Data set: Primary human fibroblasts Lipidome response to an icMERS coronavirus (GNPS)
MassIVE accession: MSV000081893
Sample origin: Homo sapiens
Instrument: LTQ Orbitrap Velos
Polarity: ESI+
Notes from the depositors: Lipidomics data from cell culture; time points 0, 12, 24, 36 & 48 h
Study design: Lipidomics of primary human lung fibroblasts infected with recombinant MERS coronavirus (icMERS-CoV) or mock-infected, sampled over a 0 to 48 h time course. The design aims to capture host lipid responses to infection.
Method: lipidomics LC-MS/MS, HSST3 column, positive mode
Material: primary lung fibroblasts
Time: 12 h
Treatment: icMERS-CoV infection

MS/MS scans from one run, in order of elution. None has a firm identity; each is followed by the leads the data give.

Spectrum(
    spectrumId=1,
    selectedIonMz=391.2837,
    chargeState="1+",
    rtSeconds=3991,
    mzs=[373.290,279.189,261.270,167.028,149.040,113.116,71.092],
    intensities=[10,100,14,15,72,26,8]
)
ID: Likely siloxane background ion. (p = 0.95)

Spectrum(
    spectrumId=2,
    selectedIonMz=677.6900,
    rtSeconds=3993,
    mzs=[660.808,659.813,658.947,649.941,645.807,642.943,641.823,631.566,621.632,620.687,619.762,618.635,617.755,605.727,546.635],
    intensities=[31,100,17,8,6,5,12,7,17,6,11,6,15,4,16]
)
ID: Tentative composition C44H89N2O2+. Another ion of the same compound would help confirm this.

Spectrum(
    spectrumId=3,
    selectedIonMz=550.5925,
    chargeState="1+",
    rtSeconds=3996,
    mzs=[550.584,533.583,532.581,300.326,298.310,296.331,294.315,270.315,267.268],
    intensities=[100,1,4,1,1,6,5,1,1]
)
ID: Ranked ion formulas (unconfirmed): C37H76NO+, score 0.89. Top candidate: [M+H]+ of C37H75NO. Assuming C37H76NO+: fragment formulas: 532.581 C37H74N+, 300.326 C19H42NO+, 298.310 C19H40NO+, 296.331 C20H42N+, 294.315 C20H40N+, 270.315 C18H40N+, 267.268 C18H35O+. Mass differences fit H2O to 532.581.

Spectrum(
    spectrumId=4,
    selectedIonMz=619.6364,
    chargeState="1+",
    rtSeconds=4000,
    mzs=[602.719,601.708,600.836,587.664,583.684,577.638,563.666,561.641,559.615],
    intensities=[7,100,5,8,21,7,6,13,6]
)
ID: The ion is C42H83O2+. A better scan would help confirm this.

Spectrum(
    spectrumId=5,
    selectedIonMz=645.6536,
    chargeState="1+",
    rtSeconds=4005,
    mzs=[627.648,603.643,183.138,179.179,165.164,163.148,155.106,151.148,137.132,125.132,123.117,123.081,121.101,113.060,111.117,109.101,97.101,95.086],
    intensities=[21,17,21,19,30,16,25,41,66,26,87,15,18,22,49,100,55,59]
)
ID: Tentative composition C44H85O2+. (p = 0.64).
Assigned peaks: 95.086 C7H11+; 97.101 C7H13+; 109.101 C8H13+; 111.117 C8H15+; 113.060 C6H9O2+; 121.101 C9H13+; 123.081 C8H11O+; 123.117 C9H15+; 125.132 C9H17+; 137.132 C10H17+; 151.148 C11H19+; 155.106 C9H15O2+; 163.148 C12H19+; 165.164 C12H21+; 179.179 C13H23+; 183.138 C11H19O2+; 603.643 C42H83O+ loss of C2H2O; 627.648 C44H83O+ loss of H2O

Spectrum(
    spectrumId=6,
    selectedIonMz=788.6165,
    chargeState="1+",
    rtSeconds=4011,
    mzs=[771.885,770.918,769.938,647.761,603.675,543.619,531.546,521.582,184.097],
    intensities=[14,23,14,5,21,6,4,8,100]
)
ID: A weak lead: PC 36:1, C44H86NO8P, [M+H]+. (p = 0.58).
Assigned peaks: 184.097 C9H14NO3+; 531.546 C37H71O+; 603.675 C43H87+

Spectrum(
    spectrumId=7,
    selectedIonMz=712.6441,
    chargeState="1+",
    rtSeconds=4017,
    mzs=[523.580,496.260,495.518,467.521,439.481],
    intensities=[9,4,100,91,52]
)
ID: The ion is C43H86NO6+. A better scan would help confirm this.

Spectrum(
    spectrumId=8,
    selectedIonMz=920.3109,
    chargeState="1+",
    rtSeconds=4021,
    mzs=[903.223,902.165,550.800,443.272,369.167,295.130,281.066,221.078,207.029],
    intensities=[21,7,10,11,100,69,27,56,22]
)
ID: Likely siloxane background ion. A better scan would help confirm this. (p = 0.93)
